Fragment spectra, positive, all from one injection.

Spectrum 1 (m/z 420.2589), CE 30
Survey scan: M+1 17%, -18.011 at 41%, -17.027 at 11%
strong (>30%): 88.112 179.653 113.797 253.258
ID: Ion formula probably C20H38NO8+. A better scan would help confirm this. Some main peaks are unassigned, so the spectrum may be mixed. RT 19.8 min.

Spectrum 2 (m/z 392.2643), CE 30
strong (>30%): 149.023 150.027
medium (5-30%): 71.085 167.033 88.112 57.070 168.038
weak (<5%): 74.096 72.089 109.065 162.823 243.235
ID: Ion formula probably C19H38NO7+. This ion alone may not settle the call. (p = 0.71) The spectrum may be mixed. RT 19.8 min.
Annotated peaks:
- 167.033 C8H7O4+
- 149.023 C8H5O3+
- 88.112 C5H14N+
- 71.085 C5H11+
- 57.070 C4H9+

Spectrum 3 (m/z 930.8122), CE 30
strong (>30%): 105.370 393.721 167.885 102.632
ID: The ion is C58H108NO7+. A better scan would help confirm this. Some main peaks are unassigned, so the spectrum may be mixed. The spectrum may be mixed. RT 19.8 min.

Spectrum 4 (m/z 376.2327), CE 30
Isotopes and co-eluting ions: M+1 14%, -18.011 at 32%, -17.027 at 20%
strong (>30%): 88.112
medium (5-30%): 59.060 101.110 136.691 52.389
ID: Ion formula probably C18H34NO7+. A better scan would help confirm this. (p = 0.78). RT 19.8 min.
Annotated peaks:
- 88.112 C5H14N+

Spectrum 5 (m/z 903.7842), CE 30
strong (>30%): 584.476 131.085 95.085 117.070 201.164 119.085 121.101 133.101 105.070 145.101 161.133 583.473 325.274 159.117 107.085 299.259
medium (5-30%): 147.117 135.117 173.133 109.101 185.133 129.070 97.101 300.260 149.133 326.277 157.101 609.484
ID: The ion is C56H104NO7+. Likely class: Glycerolipids. What was isolated is the M+1 isotope of that ion. (p = 0.97) The spectrum may be mixed. RT 19.8 min.

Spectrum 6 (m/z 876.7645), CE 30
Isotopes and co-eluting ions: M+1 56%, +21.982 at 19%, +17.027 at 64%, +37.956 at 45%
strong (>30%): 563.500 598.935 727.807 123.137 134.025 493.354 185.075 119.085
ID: The ion is C54H102NO7+. A better scan would help confirm this. Some main peaks are unassigned, so the spectrum may be mixed. RT 19.8 min.

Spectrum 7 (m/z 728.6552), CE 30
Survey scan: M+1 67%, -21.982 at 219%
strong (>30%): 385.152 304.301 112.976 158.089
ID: Ion formula probably C47H86NO4+. A better scan would help confirm this. Some main peaks are unassigned, so the spectrum may be mixed. RT 19.8 min.

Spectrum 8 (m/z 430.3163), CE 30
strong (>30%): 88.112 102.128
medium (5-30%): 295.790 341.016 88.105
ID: Candidate ion formulas, none certain: C23H44NO6+ (53% of fragment height). If right, neutral C23H43NO6, [M+H]+. Assuming C23H44NO6+: fragments: 102.128 C6H16N+, 88.112 C5H14N+. The spectrum may be mixed. RT 19.8 min.

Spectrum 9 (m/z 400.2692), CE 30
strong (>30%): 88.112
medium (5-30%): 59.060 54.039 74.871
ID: Ion formula probably C21H38NO6+. This ion alone may not settle the call. (p = 0.80) The spectrum may be mixed. RT 19.8 min.
Annotated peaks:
- 88.112 C5H14N+

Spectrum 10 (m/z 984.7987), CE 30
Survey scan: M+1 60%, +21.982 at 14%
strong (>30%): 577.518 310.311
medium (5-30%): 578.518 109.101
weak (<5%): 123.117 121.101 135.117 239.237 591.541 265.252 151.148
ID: [M+H]+ of C57H110NO9P; a weak lead is CCCCCCCCC=CCCCCCCCCCCCCCC(=O)OC(COC(=O)CCCCCCCCC)COP(=O)(O)OCCNC(=O)CCCCCCCCCCCCCCCCC or something close to it. Likely class: Glycerophospholipids. (p = 0.53). RT 19.8 min.
Annotated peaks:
- 577.518 C37H69O4+
- 310.311 C20H40NO+
- 109.101 C8H13+
Candidates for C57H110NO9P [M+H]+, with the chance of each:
- CCCCCCCCC=CCCCCCCCC(=O)OC(COC(=O)CCCCCCCCCCCCCCC)COP(=O)(O)OCCNC(=O)CCCCCCCCCCCCCCCCC: 0.30
- CCCCCCC=CCCCCCCCCCC(=O)OCC(COP(=O)(O)OCCNC(=O)CCCCCCCCCCCCCCCCC)OC(=O)CCCCCCCCCCCCCCC: 0.17
- CCCCCCCCC=CCCCCCCCCCCCCCCCC(=O)OC(COC(=O)CCCCCCC)COP(=O)(O)OCCNC(=O)CCCCCCCCCCCCCCCCC: 0.04
- CCCCCCCCC=CCCCCCCCCCCCCCC(=O)OC(COC(=O)CCCCCCCCC)COP(=O)(O)OCCNC(=O)CCCCCCCCCCCCCCCCC: 0.04
- other: 0.45

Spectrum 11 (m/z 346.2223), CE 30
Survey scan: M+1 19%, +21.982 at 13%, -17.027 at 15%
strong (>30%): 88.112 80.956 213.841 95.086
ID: Ion formula probably C17H32NO6+. (p = 0.86). RT 19.8 min.
Annotated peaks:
- 95.086 C7H11+
- 88.112 C5H14N+

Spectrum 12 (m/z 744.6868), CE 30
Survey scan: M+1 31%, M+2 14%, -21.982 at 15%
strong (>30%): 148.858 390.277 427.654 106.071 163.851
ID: Ion formula probably C48H90NO4+. A better scan would help confirm this. Some main peaks are unassigned, so the spectrum may be mixed. RT 19.8 min.

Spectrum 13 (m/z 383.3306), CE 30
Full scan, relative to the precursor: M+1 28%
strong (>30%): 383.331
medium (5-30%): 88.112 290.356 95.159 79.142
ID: Ion formula probably C27H43O+. A better scan would help confirm this. RT 19.8 min.

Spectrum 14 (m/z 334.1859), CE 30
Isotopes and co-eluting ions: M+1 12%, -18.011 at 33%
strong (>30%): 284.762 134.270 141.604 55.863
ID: Ion formula probably C15H28NO7+. A better scan would help confirm this. Some main peaks are unassigned, so the spectrum may be mixed. RT 19.9 min.

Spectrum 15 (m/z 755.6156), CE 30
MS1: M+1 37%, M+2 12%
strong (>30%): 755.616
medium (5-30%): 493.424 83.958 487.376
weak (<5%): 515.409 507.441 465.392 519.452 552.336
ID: Likely formula C46H84O6 ([M+Na]+, ion C46H84NaO6+). Likely class: Glycerolipids. (p = 0.95). RT 19.9 min.
Annotated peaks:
- 755.616 C46H84NaO6+ (precursor)
- 519.452 C35H60NaO+
- 515.409 C33H55O4+
- 507.441 C32H59O4+
- 493.424 C31H57O4+
- 487.376 C29H52NaO4+
- 465.392 C29H53O4+

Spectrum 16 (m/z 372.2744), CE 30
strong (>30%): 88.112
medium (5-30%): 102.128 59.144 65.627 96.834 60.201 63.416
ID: Ion formula probably C20H38NO5+. (p = 0.62) The spectrum may be mixed. RT 19.9 min.
Annotated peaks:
- 102.128 C6H16N+
- 88.112 C5H14N+

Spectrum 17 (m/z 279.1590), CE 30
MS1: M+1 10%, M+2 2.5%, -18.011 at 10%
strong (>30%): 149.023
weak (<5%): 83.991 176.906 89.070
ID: Ion formula probably C16H23O4+. Likely class: Benzene and substituted derivatives. (p = 0.89). RT 19.9 min.
Annotated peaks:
- 149.023 C8H5O3+
Candidates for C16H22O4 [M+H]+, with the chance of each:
- Diisobutyl phthalate, CC(C)COC(=O)c1ccccc1C(=O)OCC(C)C: 0.26
- Dibutyl phthalate, CCCCOC(=O)c1ccccc1C(=O)OCCCC: 0.06
- Octyl hydrogen phthalate, CCCCCCCCOC(=O)c1ccccc1C(=O)O: 0.05
- MEHP, CCCCC(CC)COC(=O)c1ccccc1C(=O)O: 0.03
- other: 0.60

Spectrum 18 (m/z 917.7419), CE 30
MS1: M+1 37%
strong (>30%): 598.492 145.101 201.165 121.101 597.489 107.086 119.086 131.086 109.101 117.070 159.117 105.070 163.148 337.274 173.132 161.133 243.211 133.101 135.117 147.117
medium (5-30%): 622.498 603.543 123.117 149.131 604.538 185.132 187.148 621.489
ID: The ion is C59H98NO6+. Likely class: Glycerolipids. What was isolated is the M+1 isotope of that ion. (p = 0.97). RT 19.9 min.

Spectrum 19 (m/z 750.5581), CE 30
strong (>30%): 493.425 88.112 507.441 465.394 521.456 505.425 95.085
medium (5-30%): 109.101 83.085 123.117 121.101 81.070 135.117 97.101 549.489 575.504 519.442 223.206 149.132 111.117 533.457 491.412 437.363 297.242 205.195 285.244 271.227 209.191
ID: Low-mass fragments fit 149.132 C11H17+, 135.117 C10H15+, 123.117 C9H15+, 121.101 C9H13+, 111.117 C8H15+, 109.101 C8H13+, 97.101 C7H13+, 95.085 C7H11+, 88.112 C5H14N+, 83.085 C6H11+, 81.070 C6H9+. Candidate ion formulas, none certain: C47H77NO4P+ (100% of fragment height). The spectrum may be mixed. RT 19.9 min.

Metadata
Sample origin: Caenorhabditis elegans
Instrument: Thermo Orbitrap ID-X Tribrid
Study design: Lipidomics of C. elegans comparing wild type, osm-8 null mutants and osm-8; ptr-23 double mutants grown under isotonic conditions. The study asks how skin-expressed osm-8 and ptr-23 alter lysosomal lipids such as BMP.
Time: day 1 adult
Method: positive mode lipidomics, C18
Material: whole worms (day 1 adults)
Medium: NGM plates with OP50, 51 mM NaCl
Genotype: osm-8(dr170) mutant
Study: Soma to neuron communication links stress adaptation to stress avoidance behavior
